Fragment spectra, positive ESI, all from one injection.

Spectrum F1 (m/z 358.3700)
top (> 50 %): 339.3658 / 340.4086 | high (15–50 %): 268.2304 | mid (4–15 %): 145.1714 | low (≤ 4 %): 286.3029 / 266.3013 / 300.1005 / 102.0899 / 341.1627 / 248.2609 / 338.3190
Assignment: Tentative composition C22H48NO2+. Elutes at 11.2 min.

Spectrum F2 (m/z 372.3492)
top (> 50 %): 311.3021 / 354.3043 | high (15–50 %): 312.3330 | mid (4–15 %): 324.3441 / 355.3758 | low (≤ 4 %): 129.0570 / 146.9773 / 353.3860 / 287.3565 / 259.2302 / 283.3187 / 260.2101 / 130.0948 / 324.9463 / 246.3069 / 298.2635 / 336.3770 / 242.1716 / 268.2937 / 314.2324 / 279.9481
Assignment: Tentative composition C22H46NO3+. Much of the strong signal is not assigned to this ion. Elutes at 11.3 min.

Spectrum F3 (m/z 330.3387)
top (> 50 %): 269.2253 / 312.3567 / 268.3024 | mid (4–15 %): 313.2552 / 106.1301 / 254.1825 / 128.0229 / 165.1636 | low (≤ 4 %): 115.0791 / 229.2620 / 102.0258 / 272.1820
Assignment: Tentative composition C20H44NO2+. A better scan would help confirm this. Much of the strong signal is not assigned to this ion. Elutes at 11.3 min.

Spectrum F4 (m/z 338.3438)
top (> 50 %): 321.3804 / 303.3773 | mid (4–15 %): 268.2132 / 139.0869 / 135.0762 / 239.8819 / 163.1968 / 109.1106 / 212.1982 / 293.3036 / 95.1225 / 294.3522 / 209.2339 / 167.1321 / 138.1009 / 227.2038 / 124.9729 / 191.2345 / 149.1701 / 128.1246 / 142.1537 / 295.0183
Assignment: Tentative composition C22H44NO+. A better scan would help confirm this. Much of the strong signal is not assigned to this ion. Elutes at 11.3 min.

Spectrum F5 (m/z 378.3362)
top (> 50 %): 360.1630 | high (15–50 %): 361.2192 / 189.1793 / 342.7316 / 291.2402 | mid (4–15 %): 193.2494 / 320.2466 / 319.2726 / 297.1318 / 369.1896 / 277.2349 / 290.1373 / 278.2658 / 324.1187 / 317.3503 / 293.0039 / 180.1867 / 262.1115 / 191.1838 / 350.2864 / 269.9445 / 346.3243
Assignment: Tentative composition C22H45NNaO2+. Another ion of the same compound would help confirm this. Much of the strong signal is not assigned to this ion. Elutes at 11.3 min.

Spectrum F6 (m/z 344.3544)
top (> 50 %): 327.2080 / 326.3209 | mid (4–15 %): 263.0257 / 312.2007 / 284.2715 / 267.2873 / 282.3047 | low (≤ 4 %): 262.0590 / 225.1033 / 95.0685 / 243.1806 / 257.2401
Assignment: Tentative composition C21H46NO2+. A better scan would help confirm this. Much of the strong signal is not assigned to this ion. Elutes at 11.4 min.

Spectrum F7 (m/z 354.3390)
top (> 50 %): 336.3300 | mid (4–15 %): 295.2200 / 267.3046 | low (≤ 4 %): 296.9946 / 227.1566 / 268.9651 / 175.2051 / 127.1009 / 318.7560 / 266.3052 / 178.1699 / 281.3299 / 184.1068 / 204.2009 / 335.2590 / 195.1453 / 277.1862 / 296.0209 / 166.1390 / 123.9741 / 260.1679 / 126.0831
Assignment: Tentative composition C22H44NO2+. Elutes at 11.4 min.

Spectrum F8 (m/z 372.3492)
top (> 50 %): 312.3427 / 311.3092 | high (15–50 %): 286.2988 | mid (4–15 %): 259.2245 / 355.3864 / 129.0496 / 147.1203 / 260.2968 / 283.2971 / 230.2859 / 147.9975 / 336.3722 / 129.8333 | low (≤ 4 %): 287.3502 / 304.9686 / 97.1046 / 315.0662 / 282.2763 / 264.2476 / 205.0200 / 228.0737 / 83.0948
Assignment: Tentative composition C22H46NO3+. Much of the strong signal is not assigned to this ion. Elutes at 11.5 min.

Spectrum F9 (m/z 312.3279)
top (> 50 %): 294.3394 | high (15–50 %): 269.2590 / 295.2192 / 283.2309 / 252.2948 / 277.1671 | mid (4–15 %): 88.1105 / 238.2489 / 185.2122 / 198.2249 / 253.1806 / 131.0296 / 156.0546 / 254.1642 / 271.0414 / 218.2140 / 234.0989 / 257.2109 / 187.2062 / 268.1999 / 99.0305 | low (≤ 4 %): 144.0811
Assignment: The ion is C20H42NO+. A better scan would help confirm this. Much of the strong signal is not assigned to this ion. Elutes at 11.5 min.

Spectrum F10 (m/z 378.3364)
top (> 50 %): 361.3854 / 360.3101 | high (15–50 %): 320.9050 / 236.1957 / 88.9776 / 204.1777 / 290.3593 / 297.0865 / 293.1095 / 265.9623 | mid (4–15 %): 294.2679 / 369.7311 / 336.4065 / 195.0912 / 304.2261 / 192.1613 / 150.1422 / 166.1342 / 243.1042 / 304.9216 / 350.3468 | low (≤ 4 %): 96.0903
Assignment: Tentative composition C22H45NNaO2+. Another ion of the same compound would help confirm this. Much of the strong signal is not assigned to this ion. Elutes at 11.5 min.

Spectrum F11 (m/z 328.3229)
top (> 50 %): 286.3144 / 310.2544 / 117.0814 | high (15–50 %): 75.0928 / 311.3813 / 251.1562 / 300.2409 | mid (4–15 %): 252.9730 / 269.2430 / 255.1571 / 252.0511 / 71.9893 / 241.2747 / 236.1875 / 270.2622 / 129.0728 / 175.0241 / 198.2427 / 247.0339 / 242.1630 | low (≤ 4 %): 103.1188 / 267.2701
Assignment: Tentative composition C20H42NO2+. Much of the strong signal is not assigned to this ion. Elutes at 11.5 min.

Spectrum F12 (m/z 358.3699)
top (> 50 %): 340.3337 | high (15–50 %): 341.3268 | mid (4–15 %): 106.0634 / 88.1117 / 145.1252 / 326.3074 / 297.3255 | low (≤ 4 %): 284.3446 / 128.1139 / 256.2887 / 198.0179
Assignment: Tentative composition C22H48NO2+. Elutes at 11.5 min.

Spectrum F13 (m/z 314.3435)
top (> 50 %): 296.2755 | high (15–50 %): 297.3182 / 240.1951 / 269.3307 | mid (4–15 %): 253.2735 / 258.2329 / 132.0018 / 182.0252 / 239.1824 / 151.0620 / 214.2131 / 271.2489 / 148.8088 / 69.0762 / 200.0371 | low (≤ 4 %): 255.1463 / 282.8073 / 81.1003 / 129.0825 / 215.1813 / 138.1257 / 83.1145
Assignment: Tentative composition C20H44NO+. Much of the strong signal is not assigned to this ion. Elutes at 11.5 min.

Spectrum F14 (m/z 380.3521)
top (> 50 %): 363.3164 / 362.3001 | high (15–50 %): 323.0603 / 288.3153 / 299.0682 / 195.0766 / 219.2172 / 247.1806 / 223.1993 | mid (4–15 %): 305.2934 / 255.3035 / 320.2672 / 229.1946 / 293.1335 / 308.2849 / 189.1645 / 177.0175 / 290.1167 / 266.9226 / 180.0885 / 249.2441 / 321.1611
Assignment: Tentative composition C22H47NNaO2+. Another ion of the same compound would help confirm this. Much of the strong signal is not assigned to this ion. Elutes at 11.6 min.

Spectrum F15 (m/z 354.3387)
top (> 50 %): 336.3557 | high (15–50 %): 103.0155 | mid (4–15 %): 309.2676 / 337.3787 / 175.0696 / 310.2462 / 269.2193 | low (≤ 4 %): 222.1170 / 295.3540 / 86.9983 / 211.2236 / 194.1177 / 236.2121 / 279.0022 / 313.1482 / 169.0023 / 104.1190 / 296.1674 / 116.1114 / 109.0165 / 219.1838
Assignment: Tentative composition C22H44NO2+. Much of the strong signal is not assigned to this ion. Elutes at 11.6 min.

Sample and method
Source: Homo sapiens
Mass spectrometer: LTQ Orbitrap Velos
Study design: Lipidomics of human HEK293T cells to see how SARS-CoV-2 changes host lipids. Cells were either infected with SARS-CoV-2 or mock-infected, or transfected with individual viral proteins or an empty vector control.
Run details: material: cells; strain: HEK293T; time: 48 h; treatment: viral protein orf8 plasmid
Dataset: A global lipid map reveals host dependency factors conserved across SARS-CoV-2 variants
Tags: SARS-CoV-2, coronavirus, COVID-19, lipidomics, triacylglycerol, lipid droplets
